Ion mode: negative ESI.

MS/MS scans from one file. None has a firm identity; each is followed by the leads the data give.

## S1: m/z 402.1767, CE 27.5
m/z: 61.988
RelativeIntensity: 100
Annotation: Formula candidates: C18H28NO9- 0.89.

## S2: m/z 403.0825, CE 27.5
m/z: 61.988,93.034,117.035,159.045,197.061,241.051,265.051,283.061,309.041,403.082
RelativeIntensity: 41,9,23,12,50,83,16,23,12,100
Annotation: By mass alone: 93.034 C6H5O-. Formula candidates: C15H19N2O9S- 0.32.

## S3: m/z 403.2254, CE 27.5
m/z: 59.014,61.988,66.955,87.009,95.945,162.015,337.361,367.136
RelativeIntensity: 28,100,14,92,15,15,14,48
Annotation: By mass alone: 87.009 C3H3O3-, 59.014 C2H3O2-.
